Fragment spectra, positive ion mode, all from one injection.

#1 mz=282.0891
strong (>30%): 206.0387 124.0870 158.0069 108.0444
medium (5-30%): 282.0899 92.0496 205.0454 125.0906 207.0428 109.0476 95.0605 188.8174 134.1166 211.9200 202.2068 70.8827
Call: No confident match or formula. RT 2.3 min.

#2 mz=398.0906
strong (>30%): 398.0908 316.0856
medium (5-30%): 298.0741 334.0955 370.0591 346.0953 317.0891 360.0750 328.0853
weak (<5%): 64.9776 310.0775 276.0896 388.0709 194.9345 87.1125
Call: Mass differences fit C2H4 to 370.0591. Formula candidates: C17H20NO8S+ (81% of fragment height). Assuming C17H20NO8S+: fragments: 370.0591 C15H16NO8S+, 360.0750 C14H18NO8S+, 328.0853 C14H18NO6S+, 316.0856 C13H18NO6S+, 298.0741 C13H16NO5S+. RT 5.3 min.

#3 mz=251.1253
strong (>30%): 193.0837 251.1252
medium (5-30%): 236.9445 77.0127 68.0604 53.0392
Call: Tentative composition C12H20NaO4+. Estimated probability 0.90. RT 9.2 min.
Peak formulas, by exact mass: m/z 53.0392 C4H5+; m/z 193.0837 C9H14NaO3+ (C3H6O lost); m/z 251.1252 C12H20NaO4+ (precursor)

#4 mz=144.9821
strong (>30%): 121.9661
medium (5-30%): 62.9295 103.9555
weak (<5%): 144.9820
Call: Likely inorganic or metal-containing ion. Estimated probability 0.80. RT 9.3 min.

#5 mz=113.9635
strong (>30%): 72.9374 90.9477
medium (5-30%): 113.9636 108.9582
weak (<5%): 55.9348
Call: Likely inorganic or metal-containing ion. Estimated probability 0.80. RT 2.3 min.

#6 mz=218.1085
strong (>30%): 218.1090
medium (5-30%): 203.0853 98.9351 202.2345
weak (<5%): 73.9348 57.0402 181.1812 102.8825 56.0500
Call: Formula candidates: C12H13FN3+ (36% of fragment height). RT 4.4 min.

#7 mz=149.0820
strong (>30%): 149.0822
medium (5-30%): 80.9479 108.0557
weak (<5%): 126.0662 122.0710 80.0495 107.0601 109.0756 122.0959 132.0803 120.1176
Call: Tentative composition C7H9N4+. RT 11.8 min.

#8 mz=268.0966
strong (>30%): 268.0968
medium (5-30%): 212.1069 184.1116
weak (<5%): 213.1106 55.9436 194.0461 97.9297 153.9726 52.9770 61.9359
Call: Formula candidates: C16H14NO3+ (48% of fragment height). If right, neutral C16H13NO3, [M+H]+. Assuming C16H14NO3+: main product ions: 212.1069 C14H14NO+, 184.1116 C13H14N+. RT 4.9 min.

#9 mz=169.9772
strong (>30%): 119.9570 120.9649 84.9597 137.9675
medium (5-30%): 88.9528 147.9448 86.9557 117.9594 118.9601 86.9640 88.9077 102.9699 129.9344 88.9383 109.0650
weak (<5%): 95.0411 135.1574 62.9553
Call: Likely inorganic or metal-containing ion. Estimated probability 0.80. RT 12.0 min.

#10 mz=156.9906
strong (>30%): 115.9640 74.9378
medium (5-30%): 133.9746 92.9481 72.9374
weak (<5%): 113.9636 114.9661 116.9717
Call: Likely inorganic or metal-containing ion. Estimated probability 0.80. RT 12.0 min.

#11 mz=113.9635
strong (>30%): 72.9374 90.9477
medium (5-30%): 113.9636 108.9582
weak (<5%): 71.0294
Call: Probably not a sample metabolite as such: iron adduct ion, FeC2H4NO+. Estimated probability 0.97. RT 5.3 min.

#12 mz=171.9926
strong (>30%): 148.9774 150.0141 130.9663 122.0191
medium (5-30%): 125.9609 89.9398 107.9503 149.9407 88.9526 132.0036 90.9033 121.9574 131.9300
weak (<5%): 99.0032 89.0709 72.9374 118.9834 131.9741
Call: Likely inorganic or metal-containing ion. Estimated probability 0.80. RT 12.1 min.

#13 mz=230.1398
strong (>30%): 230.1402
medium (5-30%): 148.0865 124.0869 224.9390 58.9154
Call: Tentative composition C12H16N5+. A better scan would help confirm this. Estimated probability 0.68. RT 6.6 min.
Peak formulas, by exact mass: m/z 124.0869 C6H10N3+; m/z 148.0865 C8H10N3+ (C4H6N2 lost); m/z 230.1402 C12H16N5+ (precursor)

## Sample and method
Organism: Marinobacter
MS platform: Q Exactive
Study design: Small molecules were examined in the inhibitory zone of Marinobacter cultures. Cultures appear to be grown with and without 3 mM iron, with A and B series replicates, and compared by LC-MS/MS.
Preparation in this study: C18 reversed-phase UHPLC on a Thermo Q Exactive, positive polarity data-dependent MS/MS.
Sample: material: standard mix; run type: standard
Dataset: Bacterial inhibitory zone exp 20190118
Keywords: bacteria
